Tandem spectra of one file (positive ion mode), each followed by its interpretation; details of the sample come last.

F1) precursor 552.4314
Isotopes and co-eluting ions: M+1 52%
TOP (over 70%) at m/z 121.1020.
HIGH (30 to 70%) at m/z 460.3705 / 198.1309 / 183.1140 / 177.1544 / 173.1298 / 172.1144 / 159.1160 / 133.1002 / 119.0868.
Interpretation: Fragments with one fitting formula: 119.0868 C9H11+. No formula scored well. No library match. It comes off at 323 s. CE 20.

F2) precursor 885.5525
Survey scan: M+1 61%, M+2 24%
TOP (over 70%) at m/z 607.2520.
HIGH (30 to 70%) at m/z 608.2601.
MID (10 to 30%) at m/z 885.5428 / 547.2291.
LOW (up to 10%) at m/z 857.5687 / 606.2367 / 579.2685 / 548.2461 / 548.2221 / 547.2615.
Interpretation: Tentative composition C55H73N4O6+. This scan alone may not settle the call. It comes off at 323 s. CE 20.

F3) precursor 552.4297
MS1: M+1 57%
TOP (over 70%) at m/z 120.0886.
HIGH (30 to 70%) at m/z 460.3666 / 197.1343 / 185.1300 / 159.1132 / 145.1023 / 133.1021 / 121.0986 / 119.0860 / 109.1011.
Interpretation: Fragments with one fitting formula: 145.1023 C11H13+, 133.1021 C10H13+, 119.0860 C9H11+, 109.1011 C8H13+. No formula scored well. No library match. It comes off at 324 s. CE 20.

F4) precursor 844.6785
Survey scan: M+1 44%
TOP (over 70%) at m/z 682.6274 [C42H85NO3P+] / 664.6169.
HIGH (30 to 70%) at m/z 683.6341 [C46H83O3+] / 665.6455 [C43H85O4+] / 665.6146 / 280.2635 [C18H34NO+].
MID (10 to 30%) at m/z 682.6656 / 682.6024 / 263.2481 / 262.2587.
Interpretation: Tentative composition C48H95NO8P+. This spectrum alone may not be enough to confirm it. Confidence 0.62. It comes off at 324 s. CE 20.

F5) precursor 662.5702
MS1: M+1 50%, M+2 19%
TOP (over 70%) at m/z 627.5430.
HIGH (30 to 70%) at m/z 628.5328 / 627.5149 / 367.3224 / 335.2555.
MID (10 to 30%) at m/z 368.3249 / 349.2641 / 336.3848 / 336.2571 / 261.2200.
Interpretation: Ion formula C41H76NO5+; adduct and structure open. This scan alone may not settle the call. It comes off at 324 s. CE 20.

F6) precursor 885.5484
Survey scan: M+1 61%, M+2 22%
TOP (over 70%) at m/z 607.2546 [C35H35N4O6+].
HIGH (30 to 70%) at m/z 885.5526 [precursor].
MID (10 to 30%) at m/z 608.2476 / 548.2268 / 547.2349 [C33H31N4O4+].
LOW (up to 10%) at m/z 608.2877 / 608.2274 / 606.2336 / 576.2425 [C36H34NO6+] / 547.1672 [C31H23N4O6+].
Interpretation: Tentative composition C55H73N4O6+. Confidence 0.58. It comes off at 325 s. CE 20.
Structure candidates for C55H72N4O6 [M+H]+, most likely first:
- Pheophytin-b, C=Cc1c(C)c2cc3nc(c4c5[nH]c(cc6nc(cc1[nH]2)C(C=O)=C6CC)c(C)c5C(=O)C4C(=O)OC)C(CCC(=O)OCC=C(C)CCCC(C)CCCC(C)CCCC(C)C)C3C, p=22%
- C=CC1=C(C)c2cc3[nH]c(c4c5nc(cc6[nH]c(cc1n2)c(C=O)c6CC)C(C)=C5C(=O)C4C(=O)OC)C(CCC(=O)OCC=C(C)CCCC(C)CCCC(C)CCCC(C)C)C3C, p=6%
- C=CC1=C(C)C2=NC1=CC1=NC(=C(CC)C1=CO)C=c1[nH]c3c(c1C)C(=O)C(C(=O)OC)C=3C1=NC(=C2)C(C)C1CCC(=O)OCC=C(C)CCCC(C)CCCC(C)CCCC(C)C, p=4%
- C=Cc1c(C=O)c2cc3nc(c4c5[nH]c(cc6nc(cc1[nH]2)C(C)=C6CC)c(C)c5C(=O)C4C(=O)OC)C(CCC(=O)OCC=C(C)CCCC(C)CCCC(C)CCCC(C)C)C3C, p=3%
- C=Cc1c(C=O)c2cc3nc(c4c5[nH]c(cc6nc(cc1[nH]2)C(C)=C6CC)c(C)c5C(O)=C4C(=O)OC)C(CCC(=O)OCC=C(C)CCCC(C)CCCC(C)CCCC(C)C)C3C, p=3%
- not listed, p=62%

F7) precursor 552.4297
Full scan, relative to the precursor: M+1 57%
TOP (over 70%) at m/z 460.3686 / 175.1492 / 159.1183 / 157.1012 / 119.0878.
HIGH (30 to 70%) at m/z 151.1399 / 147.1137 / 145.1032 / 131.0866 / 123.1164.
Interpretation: Fragments with one fitting formula: 159.1183 C12H15+, 157.1012 C12H13+, 131.0866 C10H11+. No formula scored well. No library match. It comes off at 325 s. CE 20.

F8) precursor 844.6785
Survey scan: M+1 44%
TOP (over 70%) at m/z 682.6378 [C42H84NO5+] / 664.6158.
MID (10 to 30%) at m/z 844.6854 [precursor] / 683.6509 [C43H88O3P+] / 683.6080 / 665.6356 / 665.6060 / 280.2527 / 262.2637 / 135.1243.
Interpretation: Tentative composition C48H95NO8P+. This spectrum alone may not be enough to confirm it. Confidence 0.73. It comes off at 325 s. CE 20.

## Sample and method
Listed for the study as a whole: Arabidopsis thaliana, Oryza sativa, Solanum melongena, blank sample
Instrument: Waters XEVO-G2QTOF
Dataset: A lipidome atlas in MS-DIAL 4 (Plants study)
